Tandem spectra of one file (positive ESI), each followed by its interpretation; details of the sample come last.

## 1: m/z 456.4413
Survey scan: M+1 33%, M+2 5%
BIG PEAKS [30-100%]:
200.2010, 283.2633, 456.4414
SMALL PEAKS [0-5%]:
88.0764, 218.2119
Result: Ion formula C28H58NO3+; adduct and structure open. This scan alone may not settle the call. (p = 0.93). It comes off at 4.5 min. CE 25.
Structure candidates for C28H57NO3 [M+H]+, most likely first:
  5% 6-(6-hydroxyhexylamino)hexyl 2-hexyldecanoate, CCCCCCCCC(CCCCCC)C(=O)OCCCCCCNCCCCCCO
  4% CCCCCCC(C)(C(=O)OCCCCCCN(CC)CCCCO)C(C)CCCCC
  3% 8-(4-hydroxybutylamino)octyl 2-hexyldecanoate, CCCCCCCCC(CCCCCC)C(=O)OCCCCCCCCNCCCCO
  3% 7-(5-hydroxypentylamino)heptyl 2-hexyldecanoate, CCCCCCCCC(CCCCCC)C(=O)OCCCCCCCNCCCCCO
  3% 6-[ethyl(4-hydroxybutyl)amino]hexyl 2-hexyldecanoate, CCCCCCCCC(CCCCCC)C(=O)OCCCCCCN(CC)CCCCO
  82% other
Peaks:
  456.4414 precursor
  218.2119 C12H28NO2+
  200.2010 C12H26NO+

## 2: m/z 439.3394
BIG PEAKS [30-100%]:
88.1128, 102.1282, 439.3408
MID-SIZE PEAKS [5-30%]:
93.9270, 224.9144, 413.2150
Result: Fragments with one fitting formula: 102.1282 C6H16N+, 88.1128 C5H14N+. No confident formula. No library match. The spectrum may be mixed. It comes off at 4.5 min. CE 25.

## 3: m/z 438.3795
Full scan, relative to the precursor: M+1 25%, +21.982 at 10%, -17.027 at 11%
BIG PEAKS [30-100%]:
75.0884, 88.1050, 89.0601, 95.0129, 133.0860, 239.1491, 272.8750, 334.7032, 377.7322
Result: Ion formula probably C23H52NO6+. This scan alone may not settle the call. (p = 0.73). It comes off at 4.6 min. CE 25.
Structure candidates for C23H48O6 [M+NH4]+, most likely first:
  13% 2-[2-[2-[2-(2-tridecoxyethoxy)ethoxy]ethoxy]ethoxy]ethanol, CCCCCCCCCCCCCOCCOCCOCCOCCOCCO
  3% CCCCCCCCCC(CCC)OCCOCCOCCOCCOCCO
  84% other
Peaks:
  239.1491 C10H23O6+
  95.0129 C5H3O2+

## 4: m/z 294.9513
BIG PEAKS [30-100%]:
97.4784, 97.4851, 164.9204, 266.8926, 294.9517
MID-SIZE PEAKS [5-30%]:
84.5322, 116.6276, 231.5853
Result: Reads as inorganic or metal-containing ion. This scan alone may not settle the call. (p = 0.78). It comes off at 4.8 min. CE 25.

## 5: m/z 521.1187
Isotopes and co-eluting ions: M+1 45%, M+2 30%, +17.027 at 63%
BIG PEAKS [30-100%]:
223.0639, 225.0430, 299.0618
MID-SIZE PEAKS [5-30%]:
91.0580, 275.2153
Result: Reads as siloxane background ion. (p = 0.95). It comes off at 5.0 min. CE 25.

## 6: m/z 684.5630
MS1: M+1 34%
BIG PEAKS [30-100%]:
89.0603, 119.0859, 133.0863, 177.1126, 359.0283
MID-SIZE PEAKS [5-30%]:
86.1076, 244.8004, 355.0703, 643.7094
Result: Tentatively CCCCCCCCCCCCCCCCCCOCCOCCOCCOCCOCCOCCOCCOCCOCCO or a related isomer (C36H74O10, [M+NH4]+). This scan alone may not settle the call. (p = 0.50). It comes off at 5.2 min. CE 25.
Structure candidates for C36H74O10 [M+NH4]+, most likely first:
  30% CCCCCCCCCCCCCCCCCCOCCOCCOCCOCCOCCOCCOCCOCCOCCO
  70% other
Peaks:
  119.0859 C9H11+

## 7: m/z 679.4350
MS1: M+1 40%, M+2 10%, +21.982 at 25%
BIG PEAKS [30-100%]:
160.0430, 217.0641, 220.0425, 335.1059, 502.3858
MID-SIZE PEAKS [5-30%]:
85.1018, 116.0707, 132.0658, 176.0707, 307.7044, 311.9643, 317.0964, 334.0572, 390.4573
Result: Fragments with one fitting formula: 132.0658 C5H10NO3+, 116.0707 C5H10NO2+, 85.1018 C6H13+. No confident formula. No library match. It comes off at 5.6 min. CE 25.

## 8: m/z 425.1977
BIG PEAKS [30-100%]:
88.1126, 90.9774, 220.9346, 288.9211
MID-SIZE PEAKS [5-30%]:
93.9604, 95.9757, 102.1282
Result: Fragments with one fitting formula: 102.1282 C6H16N+, 88.1126 C5H14N+. No confident formula. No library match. The spectrum may be mixed. It comes off at 6.0 min. CE 25.

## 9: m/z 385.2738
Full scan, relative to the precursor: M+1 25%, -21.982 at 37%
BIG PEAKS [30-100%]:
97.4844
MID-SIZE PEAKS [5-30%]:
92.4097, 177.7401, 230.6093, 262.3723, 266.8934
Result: Ion formula probably C25H37O3+. This scan alone may not settle the call. Much of the strong signal is not assigned to this ion. It comes off at 6.0 min. CE 25.

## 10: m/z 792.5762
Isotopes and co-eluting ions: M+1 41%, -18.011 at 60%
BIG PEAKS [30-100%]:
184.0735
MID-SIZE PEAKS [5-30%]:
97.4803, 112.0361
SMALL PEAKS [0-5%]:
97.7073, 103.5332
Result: A weak lead: PC 34:1;O2, C42H82NO10P, [M+H]+. This scan alone may not settle the call. (p = 0.62). It comes off at 6.0 min. CE 25.
Peaks:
  184.0735 C5H15NO4P+

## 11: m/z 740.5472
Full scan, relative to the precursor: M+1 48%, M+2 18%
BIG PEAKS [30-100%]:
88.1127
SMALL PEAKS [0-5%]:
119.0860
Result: Fragments with one fitting formula: 88.1127 C5H14N+. Ranked ion formulas (unconfirmed): C45H74NO7+ 0.54. The first would be C45H73NO7 as [M+H]+. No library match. It comes off at 6.0 min. CE 25.

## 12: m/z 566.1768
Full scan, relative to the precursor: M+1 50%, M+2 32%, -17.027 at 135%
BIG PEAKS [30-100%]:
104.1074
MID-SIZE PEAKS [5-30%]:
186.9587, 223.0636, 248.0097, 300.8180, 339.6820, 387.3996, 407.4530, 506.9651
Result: Fragments with one fitting formula: 104.1074 C5H14NO+. No confident formula. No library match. It comes off at 6.1 min. CE 25.

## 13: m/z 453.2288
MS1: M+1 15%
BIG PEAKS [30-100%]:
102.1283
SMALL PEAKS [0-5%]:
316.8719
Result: Fragments with one fitting formula: 102.1283 C6H16N+. Ranked ion formulas (unconfirmed): C28H29N4O2+ 0.28. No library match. It comes off at 6.7 min. CE 25.

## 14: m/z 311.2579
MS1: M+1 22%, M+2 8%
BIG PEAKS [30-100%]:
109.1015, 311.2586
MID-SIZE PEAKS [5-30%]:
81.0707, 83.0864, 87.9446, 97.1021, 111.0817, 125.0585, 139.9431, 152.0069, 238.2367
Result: Ion C19H35O3+, likely [M+H]+ of C19H34O3; structure open. (p = 0.70). It comes off at 6.7 min. CE 25.
Structure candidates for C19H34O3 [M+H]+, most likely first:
  49% S-Methoprene, COC(C)(C)CCCC(C)CC=CC(C)=CC(=O)OC(C)C
  4% C=CC(C)CCC1CCCC2(CCC(C)C(CCCO)O2)O1
  3% Annulofuranone, CCCCCCCCCCCCC1(C)OC(CCO)=CC1=O
  44% other
Peaks:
  311.2586 precursor
  111.0817 C7H11O+
  109.1015 C8H13+
  97.1021 C7H13+
  83.0864 C6H11+
  81.0707 C6H9+

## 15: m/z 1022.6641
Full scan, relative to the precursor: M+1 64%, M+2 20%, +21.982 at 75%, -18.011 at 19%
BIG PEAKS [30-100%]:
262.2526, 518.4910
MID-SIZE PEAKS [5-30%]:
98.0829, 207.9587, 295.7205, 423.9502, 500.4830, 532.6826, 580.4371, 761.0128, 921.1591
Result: Ion formula C52H96NO18+; adduct and structure open. This scan alone may not settle the call. It comes off at 6.8 min. CE 25.

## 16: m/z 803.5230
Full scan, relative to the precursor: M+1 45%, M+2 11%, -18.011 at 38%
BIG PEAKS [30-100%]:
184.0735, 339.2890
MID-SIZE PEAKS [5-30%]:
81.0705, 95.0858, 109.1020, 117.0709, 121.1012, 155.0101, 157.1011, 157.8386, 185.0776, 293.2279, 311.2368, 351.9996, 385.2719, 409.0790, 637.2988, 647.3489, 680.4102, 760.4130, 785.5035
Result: Fragments with one fitting formula: 121.1012 C9H13+, 117.0709 C9H9+, 109.1020 C8H13+, 95.0858 C7H11+, 81.0705 C6H9+. No confident formula. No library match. It comes off at 6.8 min. CE 25.

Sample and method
Mass spectrometer: Thermo Q Exactive Orbitrap
Method: positive ion mode
Run type: pooled QC
Run details: material: Renal cancer cells (RCC4); chromatography: Reversed phase; ACQUITY UPLC CSH C18 (150 x 2.1mm,1.7um); sample source: Renal cancer cells (RCC4) Factor Value[Ion
Study: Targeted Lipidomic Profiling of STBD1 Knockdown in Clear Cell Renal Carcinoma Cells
